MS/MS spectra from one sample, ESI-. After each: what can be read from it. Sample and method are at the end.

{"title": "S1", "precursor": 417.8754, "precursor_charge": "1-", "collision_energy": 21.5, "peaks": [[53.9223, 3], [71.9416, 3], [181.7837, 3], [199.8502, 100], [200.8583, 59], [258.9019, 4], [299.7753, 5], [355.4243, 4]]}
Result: Reads as inorganic or metal-containing ion. RT 1.9 min.

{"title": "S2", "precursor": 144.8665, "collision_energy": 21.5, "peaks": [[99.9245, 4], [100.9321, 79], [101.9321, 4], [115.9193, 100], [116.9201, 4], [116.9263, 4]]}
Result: Reads as inorganic or metal-containing ion. The spectrum may be mixed. RT 1.9 min.

{"title": "S3", "precursor": 279.0721, "collision_energy": 21.5, "peaks": [[79.9083, 18], [99.0069, 24], [129.0183, 100, "C5H5O4-"], [181.7884, 18]]}
Result: Ion formula probably C10H15O9-. A better scan would help confirm this. RT 1.9 min.

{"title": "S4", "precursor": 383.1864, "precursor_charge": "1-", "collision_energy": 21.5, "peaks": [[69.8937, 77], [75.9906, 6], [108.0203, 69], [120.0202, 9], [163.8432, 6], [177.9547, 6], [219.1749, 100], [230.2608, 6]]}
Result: Ion formula probably C23H27O5-. A better scan would help confirm this. RT 1.9 min.

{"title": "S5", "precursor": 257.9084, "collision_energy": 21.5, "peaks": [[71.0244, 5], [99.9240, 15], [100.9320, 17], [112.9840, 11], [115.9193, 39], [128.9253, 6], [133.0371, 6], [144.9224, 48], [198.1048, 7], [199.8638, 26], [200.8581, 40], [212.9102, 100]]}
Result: Reads as inorganic or metal-containing ion. RT 1.9 min.

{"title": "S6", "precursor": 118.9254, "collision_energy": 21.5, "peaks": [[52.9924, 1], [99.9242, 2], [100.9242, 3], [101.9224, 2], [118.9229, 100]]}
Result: Reads as inorganic or metal-containing ion. RT 1.9 min.

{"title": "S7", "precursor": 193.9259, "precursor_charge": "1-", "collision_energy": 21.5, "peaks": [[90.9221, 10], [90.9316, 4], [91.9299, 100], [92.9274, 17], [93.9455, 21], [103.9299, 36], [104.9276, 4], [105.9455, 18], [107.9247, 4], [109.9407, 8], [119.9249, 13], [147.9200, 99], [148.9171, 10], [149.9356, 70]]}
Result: Reads as inorganic or metal-containing ion. RT 1.9 min.

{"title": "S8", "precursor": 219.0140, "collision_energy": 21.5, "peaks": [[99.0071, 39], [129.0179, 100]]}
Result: Ion formula probably C7H7O8-. A better scan would help confirm this. RT 1.9 min.

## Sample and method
Species: Solanum lycopersicum
Mass spectrometer: Thermo Q Exactive Plus Orbitrap
Treatment: hypoxia (48 h waterlogging)
Extract: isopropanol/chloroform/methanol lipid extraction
Method: C30 reversed phase, negative mode
Strain: Moneymaker
Material: roots
Project: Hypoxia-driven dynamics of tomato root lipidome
